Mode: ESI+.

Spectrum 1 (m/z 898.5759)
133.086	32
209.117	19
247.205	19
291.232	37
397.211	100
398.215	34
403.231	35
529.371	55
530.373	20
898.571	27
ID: No confident match or formula. Eluted at 9.3 min.

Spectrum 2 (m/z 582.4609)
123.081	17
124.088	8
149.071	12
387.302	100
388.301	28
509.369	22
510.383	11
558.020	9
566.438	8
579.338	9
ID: Formula candidates: C36H60N3O3+ 0.32. Eluted at 10.0 min.

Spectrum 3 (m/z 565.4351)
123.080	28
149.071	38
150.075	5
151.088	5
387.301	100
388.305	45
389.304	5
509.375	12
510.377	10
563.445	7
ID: Mass differences fit C4H8 to 509.375. Formula candidates: C36H57N2O3+ 0.22. Eluted at 10.0 min.

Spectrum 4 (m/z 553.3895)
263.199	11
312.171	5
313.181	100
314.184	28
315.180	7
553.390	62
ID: Ion C30H58NaO5S+, likely [M+Na]+ of C30H58O5S; structure open. Eluted at 10.3 min.
Possible structures for C30H58O5S [M+Na]+ (probability): 0.37 Didodecyl 3,3'-sulphinylbispropionate, CCCCCCCCCCCCOC(=O)CC[S+]([O-])CCC(=O)OCCCCCCCCCCCC; 0.63 none of these

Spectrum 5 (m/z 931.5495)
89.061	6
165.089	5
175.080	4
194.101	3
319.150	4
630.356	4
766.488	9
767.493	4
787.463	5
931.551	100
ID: Small ions: 89.061 C4H9O2+. Possible markers: 89.061 (polyethylene glycol unit). Eluted at 7.9 min.

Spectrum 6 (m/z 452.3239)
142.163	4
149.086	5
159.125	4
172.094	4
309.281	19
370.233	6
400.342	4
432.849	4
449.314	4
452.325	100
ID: The ion is C26H43N3NaO2+. Another ion of the same compound would help confirm this. Eluted at 8.2 min.

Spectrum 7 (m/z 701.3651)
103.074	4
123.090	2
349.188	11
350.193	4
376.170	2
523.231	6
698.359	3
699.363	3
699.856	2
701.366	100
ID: Unassigned. Eluted at 8.4 min.

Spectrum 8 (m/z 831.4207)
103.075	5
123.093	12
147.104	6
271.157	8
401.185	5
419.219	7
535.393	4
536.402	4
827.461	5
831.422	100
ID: Small ions: 123.093 C7H11N2+. Eluted at 8.8 min.

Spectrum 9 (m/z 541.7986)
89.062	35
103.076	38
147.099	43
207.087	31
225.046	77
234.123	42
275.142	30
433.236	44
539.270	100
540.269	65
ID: Unassigned. Eluted at 8.2 min.

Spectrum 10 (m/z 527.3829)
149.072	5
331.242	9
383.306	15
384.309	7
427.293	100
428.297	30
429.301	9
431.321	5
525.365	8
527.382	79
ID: Formula candidates: C32H51N2O4+ 0.24. Eluted at 8.8 min.

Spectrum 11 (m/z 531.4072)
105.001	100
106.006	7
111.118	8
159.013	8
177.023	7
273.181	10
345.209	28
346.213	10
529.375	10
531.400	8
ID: [M+H]+ of C30H58O5S; a weak lead is CCCCCCCCCCCCOC(=O)CCSCCC(=O)OCCCCCCC(O)CCCCC or something close to it. Class: Carboxylic acids and derivatives. Eluted at 10.3 min.
Annotated peaks: m/z 105.001 C3H5O2S+; m/z 111.118 C8H15+; m/z 159.013 C6H7O3S+; m/z 177.023 C6H9O4S+; m/z 345.209 C18H33O4S+
Possible structures for C30H58O5S [M+H]+ (probability): 0.20 Didodecyl 3,3'-sulphinylbispropionate, CCCCCCCCCCCCOC(=O)CC[S+]([O-])CCC(=O)OCCCCCCCCCCCC; 0.18 CCCCCCCCCCCCOC(=O)CCSCCC(=O)OCCCCCCC(O)CCCCC; 0.62 none of these

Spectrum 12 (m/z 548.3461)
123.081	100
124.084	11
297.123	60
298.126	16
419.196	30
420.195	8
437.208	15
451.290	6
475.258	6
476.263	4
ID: Best ion formula, uncertain: C33H46N3O4+. Eluted at 8.3 min.
Annotated peaks: m/z 123.081 C8H11O+; m/z 297.123 C17H17N2O3+; m/z 419.196 C25H27N2O4+; m/z 420.195 C24H26N3O4+; m/z 451.290 C29H39O4+ loss of C4H7N3; m/z 475.258 C29H35N2O4+ loss of C4H11N

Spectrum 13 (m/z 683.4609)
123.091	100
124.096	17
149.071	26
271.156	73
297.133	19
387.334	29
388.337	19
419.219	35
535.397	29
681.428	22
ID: No annotation. Eluted at 8.3 min.

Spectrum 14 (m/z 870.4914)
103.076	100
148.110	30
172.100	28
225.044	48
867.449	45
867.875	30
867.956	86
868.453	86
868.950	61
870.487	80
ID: Unassigned. Eluted at 8.8 min.

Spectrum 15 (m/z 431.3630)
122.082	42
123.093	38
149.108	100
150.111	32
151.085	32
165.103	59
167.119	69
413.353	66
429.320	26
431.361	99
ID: Best ion formula, uncertain: C27H47N2O2+. Eluted at 8.5 min.
Annotated peaks: m/z 123.093 C7H11N2+; m/z 149.108 C9H13N2+; m/z 165.103 C9H13N2O+; m/z 167.119 C9H15N2O+; m/z 413.353 C27H45N2O+ loss of H2O

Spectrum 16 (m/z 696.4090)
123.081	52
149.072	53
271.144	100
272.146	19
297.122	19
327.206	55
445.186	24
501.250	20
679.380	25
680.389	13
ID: Mass differences fit NH3 to 679.380. Formula candidates: C35H58N3O11+ 0.09. Eluted at 8.4 min.

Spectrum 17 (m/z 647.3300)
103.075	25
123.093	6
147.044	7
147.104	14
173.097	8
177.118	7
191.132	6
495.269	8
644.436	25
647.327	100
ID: Small ions: 123.093 C7H11N2+. Eluted at 8.8 min.

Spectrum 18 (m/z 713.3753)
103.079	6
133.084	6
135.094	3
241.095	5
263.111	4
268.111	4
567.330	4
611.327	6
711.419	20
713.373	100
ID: Unassigned. Eluted at 8.0 min.

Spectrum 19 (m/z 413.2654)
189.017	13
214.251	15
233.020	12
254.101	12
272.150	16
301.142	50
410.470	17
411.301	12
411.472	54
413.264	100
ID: The ion is C24H38NaO4+. Another ion of the same compound would help confirm this. Eluted at 9.5 min.

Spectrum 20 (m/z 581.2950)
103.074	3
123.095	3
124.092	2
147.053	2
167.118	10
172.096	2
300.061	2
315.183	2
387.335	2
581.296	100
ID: Not annotated. Eluted at 8.2 min.

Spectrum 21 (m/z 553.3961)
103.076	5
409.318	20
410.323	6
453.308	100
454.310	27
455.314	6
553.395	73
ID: Ion C32H54N2NaO4+, likely [M+Na]+ of C32H54N2O4; structure open. Another ion of the same compound would help confirm this. Eluted at 9.0 min.
Annotated peaks: m/z 103.076 C5H11O2+; m/z 553.395 C32H54N2NaO4+ (precursor)

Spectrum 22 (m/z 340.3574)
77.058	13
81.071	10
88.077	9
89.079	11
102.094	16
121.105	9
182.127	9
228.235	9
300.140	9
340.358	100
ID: Best ion formula, uncertain: C22H46NO+. This scan alone may not settle the call. Eluted at 10.2 min.

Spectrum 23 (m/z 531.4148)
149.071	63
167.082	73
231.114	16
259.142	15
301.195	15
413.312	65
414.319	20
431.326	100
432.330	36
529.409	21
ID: Ion C32H55N2O4+, likely [M+H]+ of C32H54N2O4; structure open. Eluted at 9.0 min.
Annotated peaks: m/z 149.071 C8H9N2O+; m/z 167.082 C8H11N2O2+; m/z 231.114 C13H15N2O2+; m/z 259.142 C15H19N2O2+; m/z 413.312 C26H41N2O2+; m/z 414.319 C30H40N+

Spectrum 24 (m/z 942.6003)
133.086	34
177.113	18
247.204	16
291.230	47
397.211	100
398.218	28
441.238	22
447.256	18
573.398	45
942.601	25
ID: No annotation. Eluted at 9.3 min.

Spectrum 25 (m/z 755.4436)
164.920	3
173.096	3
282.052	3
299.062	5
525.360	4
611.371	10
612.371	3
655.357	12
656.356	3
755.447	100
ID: Unassigned. Eluted at 8.0 min.

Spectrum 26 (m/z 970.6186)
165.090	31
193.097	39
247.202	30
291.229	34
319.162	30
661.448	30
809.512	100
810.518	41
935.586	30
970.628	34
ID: Mass differences fit H2O + NH3 to 935.586. Eluted at 7.9 min.

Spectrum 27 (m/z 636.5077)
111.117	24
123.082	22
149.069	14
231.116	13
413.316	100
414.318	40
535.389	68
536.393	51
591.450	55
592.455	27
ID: Mass differences fit C2H7N to 591.450. Small ions: 111.117 C8H15+. Formula candidates: C40H66N3O3+ 0.09. Eluted at 10.0 min.

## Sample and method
Mass spectrometer: maXis
Run type: blank
Method: C18 reversed phase, positive mode, LC-MS/MS, maXis Impact
Dataset: Swab background analysis of catchall buccal swabs
